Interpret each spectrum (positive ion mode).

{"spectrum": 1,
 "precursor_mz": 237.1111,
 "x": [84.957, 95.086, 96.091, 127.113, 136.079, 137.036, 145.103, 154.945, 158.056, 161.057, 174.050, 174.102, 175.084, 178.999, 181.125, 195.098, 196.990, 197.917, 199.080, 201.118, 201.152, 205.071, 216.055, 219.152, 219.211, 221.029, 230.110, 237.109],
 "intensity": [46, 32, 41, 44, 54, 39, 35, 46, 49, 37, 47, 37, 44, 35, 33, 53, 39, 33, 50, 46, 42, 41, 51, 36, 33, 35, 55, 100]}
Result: Mass differences fit C2H8NO4P to 96.091. By mass alone: 174.102 C10H12N3+, 95.086 C7H11+. Observed at 82 s.

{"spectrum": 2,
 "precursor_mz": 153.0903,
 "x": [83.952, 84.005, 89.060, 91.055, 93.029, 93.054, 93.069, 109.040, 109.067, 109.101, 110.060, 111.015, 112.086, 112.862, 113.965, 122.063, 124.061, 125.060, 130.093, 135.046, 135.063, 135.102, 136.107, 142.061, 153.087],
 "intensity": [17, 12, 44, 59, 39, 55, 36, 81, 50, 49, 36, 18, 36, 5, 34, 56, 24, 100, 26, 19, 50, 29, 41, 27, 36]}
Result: Mass differences fit CO2 to 109.101, C2H4O2 to 93.069. Ion formula probably C9H13O2+. This scan alone may not settle the call. Observed at 116 s.

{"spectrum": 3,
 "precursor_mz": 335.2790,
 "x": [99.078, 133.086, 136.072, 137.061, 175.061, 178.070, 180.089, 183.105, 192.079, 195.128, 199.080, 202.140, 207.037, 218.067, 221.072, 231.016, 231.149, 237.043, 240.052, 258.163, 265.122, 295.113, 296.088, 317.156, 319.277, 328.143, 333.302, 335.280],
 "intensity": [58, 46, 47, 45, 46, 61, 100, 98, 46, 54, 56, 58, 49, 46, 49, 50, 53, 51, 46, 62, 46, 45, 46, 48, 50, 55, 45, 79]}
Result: Ion formula probably C18H39O5+. This spectrum alone may not be enough to confirm it. Some main peaks are unassigned, so the spectrum may be mixed. Observed at 116 s.

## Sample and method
Listed for the study as a whole: Homo sapiens, environmental samples
MS platform: maXis
Preparation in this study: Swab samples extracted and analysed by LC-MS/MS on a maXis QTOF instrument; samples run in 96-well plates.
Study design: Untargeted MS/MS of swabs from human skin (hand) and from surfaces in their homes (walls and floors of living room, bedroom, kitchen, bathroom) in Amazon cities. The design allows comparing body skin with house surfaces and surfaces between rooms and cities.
This injection: material: house wall surface
Dataset: Amazon skin and environmental samples
